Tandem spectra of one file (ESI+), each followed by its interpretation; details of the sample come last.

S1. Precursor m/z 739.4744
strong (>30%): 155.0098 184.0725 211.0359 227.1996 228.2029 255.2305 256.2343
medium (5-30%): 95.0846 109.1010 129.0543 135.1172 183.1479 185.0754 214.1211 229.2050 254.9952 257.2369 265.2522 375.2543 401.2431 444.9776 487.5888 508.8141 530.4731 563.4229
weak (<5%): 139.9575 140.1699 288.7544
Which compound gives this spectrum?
Small ions: 129.0543 C6H9O3+, 109.1010 C8H13+, 95.0846 C7H11+. Formula: undetermined. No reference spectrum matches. tR 2849 s.

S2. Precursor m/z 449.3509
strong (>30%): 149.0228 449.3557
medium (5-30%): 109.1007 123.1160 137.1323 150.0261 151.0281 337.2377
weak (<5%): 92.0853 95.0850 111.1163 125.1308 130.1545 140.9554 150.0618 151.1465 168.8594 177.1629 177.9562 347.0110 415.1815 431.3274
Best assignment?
Small ions: 137.1323 C10H17+, 123.1160 C9H15+, 111.1163 C8H15+, 109.1007 C8H13+, 95.0850 C7H11+. Formula: undetermined. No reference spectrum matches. tR 2885 s.

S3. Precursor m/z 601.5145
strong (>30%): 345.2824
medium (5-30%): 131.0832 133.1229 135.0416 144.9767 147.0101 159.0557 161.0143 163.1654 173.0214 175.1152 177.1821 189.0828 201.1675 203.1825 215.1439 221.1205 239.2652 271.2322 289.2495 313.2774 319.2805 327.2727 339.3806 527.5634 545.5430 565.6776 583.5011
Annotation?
Tentative composition C39H69O4+. Some main peaks are unassigned, so the spectrum may be mixed. tR 2814 s.

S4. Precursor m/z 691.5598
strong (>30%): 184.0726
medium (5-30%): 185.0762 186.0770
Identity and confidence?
Reads as inorganic or metal-containing ion. A better scan would help confirm this. (p = 0.78). tR 2889 s.

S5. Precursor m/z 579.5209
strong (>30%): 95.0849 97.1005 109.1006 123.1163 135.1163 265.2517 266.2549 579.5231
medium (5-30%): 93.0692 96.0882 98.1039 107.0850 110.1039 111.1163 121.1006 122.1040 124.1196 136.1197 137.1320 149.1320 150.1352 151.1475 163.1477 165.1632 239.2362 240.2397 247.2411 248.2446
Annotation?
Small ions: 165.1632 C12H21+, 163.1477 C12H19+, 151.1475 C11H19+, 149.1320 C11H17+, 137.1320 C10H17+, 135.1163 C10H15+, 123.1163 C9H15+, 121.1006 C9H13+, 111.1163 C8H15+, 109.1006 C8H13+, 107.0850 C8H11+, 97.1005 C7H13+, 95.0849 C7H11+, 93.0692 C7H9+. Ranked ion formulas (unconfirmed): C39H67N2O+ (70% of fragment height). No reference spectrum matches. tR 2932 s.

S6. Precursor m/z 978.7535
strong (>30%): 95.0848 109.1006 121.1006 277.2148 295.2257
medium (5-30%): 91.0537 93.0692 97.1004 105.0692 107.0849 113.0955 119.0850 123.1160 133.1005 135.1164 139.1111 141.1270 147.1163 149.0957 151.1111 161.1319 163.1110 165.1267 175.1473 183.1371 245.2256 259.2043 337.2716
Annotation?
Likely formula C57H100O11 ([M+NH4]+, ion C57H104NO11+). Class: Glycerolipids. (p = 0.76). tR 2954 s.
Peaks:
- 91.0537 C7H7+
- 93.0692 C7H9+
- 95.0848 C7H11+
- 97.1004 C7H13+
- 105.0692 C8H9+
- 107.0849 C8H11+
- 109.1006 C8H13+
- 113.0955 C7H13O+
- 119.0850 C9H11+
- 121.1006 C9H13+
- 123.1160 C9H15+
- 133.1005 C10H13+
- 135.1164 C10H15+
- 139.1111 C9H15O+
- 141.1270 C9H17O+
- 147.1163 C11H15+
- 149.0957 C10H13O+
- 151.1111 C10H15O+
- 161.1319 C12H17+
- 163.1110 C11H15O+
- 165.1267 C11H17O+
- 175.1473 C13H19+
- 183.1371 C11H19O2+
- 245.2256 C18H29+
- 259.2043 C18H27O+
- 277.2148 C18H29O2+
- 295.2257 C18H31O3+
- 337.2716 C21H37O3+

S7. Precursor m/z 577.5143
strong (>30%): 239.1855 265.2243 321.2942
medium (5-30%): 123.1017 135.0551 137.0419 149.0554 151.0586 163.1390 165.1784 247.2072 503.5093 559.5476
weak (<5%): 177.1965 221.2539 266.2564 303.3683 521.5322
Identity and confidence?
Tentative composition C37H69O4+. A better scan would help confirm this. tR 2911 s.

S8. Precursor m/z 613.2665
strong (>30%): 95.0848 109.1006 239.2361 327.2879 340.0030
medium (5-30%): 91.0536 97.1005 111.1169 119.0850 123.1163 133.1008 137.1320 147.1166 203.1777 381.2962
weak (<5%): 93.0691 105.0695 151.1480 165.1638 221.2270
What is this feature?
Small ions: 147.1166 C11H15+, 137.1320 C10H17+, 133.1008 C10H13+, 123.1163 C9H15+, 119.0850 C9H11+, 111.1169 C8H15+, 109.1006 C8H13+, 97.1005 C7H13+, 95.0848 C7H11+, 91.0536 C7H7+. Formula: undetermined. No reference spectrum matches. tR 2870 s.

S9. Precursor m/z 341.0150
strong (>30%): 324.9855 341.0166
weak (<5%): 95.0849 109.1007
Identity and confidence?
Small ions: 95.0849 C7H11+. Ranked ion formulas (unconfirmed): C10H13O11S+ (74% of fragment height). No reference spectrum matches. tR 3039 s.

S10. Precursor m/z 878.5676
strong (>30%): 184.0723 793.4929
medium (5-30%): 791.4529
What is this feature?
Tentative composition C45H85NO13P+. Another ion of the same compound would help confirm this. tR 2817 s.

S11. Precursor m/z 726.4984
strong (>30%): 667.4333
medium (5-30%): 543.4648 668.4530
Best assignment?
Tentative composition C38H74NNaO8P+. A better scan would help confirm this. tR 2802 s.

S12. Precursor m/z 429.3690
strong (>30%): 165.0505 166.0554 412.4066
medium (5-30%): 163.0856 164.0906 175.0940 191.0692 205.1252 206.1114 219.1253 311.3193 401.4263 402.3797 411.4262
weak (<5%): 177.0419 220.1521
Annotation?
Composition C29H49O2+; not identified further. A better scan would help confirm this. Some main peaks are unassigned, so the spectrum may be mixed. tR 2801 s.

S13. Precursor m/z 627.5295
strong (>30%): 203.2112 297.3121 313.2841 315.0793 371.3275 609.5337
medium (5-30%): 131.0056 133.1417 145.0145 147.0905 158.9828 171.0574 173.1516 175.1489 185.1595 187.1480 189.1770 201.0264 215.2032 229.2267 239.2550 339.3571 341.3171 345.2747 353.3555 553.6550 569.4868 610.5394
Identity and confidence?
Composition C41H71O4+; not identified further. A better scan would help confirm this. tR 2937 s.

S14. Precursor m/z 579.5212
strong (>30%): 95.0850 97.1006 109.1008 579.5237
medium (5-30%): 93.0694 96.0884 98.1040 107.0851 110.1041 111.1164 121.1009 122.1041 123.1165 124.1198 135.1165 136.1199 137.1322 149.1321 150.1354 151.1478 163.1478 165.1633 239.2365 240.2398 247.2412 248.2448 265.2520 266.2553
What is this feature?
Small ions: 165.1633 C12H21+, 163.1478 C12H19+, 151.1478 C11H19+, 149.1321 C11H17+, 137.1322 C10H17+, 135.1165 C10H15+, 123.1165 C9H15+, 121.1009 C9H13+, 111.1164 C8H15+, 109.1008 C8H13+, 107.0851 C8H11+, 97.1006 C7H13+, 95.0850 C7H11+, 93.0694 C7H9+. Ranked ion formulas (unconfirmed): C39H67N2O+ (66% of fragment height). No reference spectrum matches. tR 2997 s.

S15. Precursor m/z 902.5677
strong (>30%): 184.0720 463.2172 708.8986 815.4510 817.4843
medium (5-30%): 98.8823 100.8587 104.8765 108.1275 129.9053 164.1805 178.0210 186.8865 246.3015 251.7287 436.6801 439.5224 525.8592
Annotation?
Tentative composition C47H85NO13P+. A better scan would help confirm this. tR 2847 s.

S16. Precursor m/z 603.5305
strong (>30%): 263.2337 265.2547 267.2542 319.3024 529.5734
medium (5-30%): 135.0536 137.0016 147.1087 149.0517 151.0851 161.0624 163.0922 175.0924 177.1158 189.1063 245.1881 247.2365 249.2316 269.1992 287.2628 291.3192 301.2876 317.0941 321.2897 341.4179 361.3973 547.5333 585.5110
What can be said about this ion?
Tentative composition C39H71O4+. tR 3020 s.

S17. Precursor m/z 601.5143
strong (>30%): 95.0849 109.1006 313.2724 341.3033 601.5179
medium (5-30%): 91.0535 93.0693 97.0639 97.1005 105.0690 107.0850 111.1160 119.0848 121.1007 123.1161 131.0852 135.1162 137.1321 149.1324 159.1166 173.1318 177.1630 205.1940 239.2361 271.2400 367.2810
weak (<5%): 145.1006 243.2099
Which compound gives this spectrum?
Tentative composition C39H69O4+. tR 2942 s.
Peaks:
- 91.0535 C7H7+
- 93.0693 C7H9+
- 95.0849 C7H11+
- 97.0639 C6H9O+
- 97.1005 C7H13+
- 105.0690 C8H9+
- 107.0850 C8H11+
- 109.1006 C8H13+
- 111.1160 C8H15+
- 119.0848 C9H11+
- 121.1007 C9H13+
- 123.1161 C9H15+
- 131.0852 C10H11+
- 135.1162 C10H15+
- 137.1321 C10H17+
- 145.1006 C11H13+
- 149.1324 C11H17+
- 159.1166 C12H15+
- 173.1318 C13H17+
- 177.1630 C13H21+
- 205.1940 C15H25+
- 239.2361 C16H31O+
- 243.2099 C18H27+
- 271.2400 C20H31+
- 313.2724 C19H37O3+
- 341.3033 C21H41O3+
- 601.5179 C39H69O4+ precursor

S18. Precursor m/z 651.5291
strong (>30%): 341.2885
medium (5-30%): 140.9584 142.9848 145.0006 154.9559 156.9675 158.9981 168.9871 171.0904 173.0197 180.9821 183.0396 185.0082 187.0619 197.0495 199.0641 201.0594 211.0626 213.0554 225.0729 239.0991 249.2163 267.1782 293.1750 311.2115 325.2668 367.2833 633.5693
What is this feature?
Tentative composition C43H71O4+. A better scan would help confirm this. Some main peaks are unassigned, so the spectrum may be mixed. tR 2967 s.

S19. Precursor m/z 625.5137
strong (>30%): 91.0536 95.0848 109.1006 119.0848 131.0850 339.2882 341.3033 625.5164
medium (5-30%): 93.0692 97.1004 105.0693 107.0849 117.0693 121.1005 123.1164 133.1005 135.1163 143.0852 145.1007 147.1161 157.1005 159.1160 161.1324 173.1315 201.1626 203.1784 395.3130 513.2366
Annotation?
Tentative composition C41H69O4+. tR 2844 s.
Peaks:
- 91.0536 C7H7+
- 93.0692 C7H9+
- 95.0848 C7H11+
- 97.1004 C7H13+
- 105.0693 C8H9+
- 107.0849 C8H11+
- 109.1006 C8H13+
- 117.0693 C9H9+
- 119.0848 C9H11+
- 121.1005 C9H13+
- 123.1164 C9H15+
- 131.0850 C10H11+
- 133.1005 C10H13+
- 135.1163 C10H15+
- 143.0852 C11H11+
- 145.1007 C11H13+
- 147.1161 C11H15+
- 157.1005 C12H13+
- 159.1160 C12H15+
- 161.1324 C12H17+
- 173.1315 C13H17+
- 201.1626 C15H21+
- 203.1784 C15H23+
- 339.2882 C21H39O3+
- 341.3033 C21H41O3+
- 395.3130 C24H43O4+
- 625.5164 C41H69O4+ precursor

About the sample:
Organism: Homo sapiens
Instrument: LTQ Orbitrap Velos
Sample: treatment: MERS-CoV delta35 mutant infection; time: 0 hours; method: lipidomics, positive mode; material: Calu-3 2B4 cells
Title: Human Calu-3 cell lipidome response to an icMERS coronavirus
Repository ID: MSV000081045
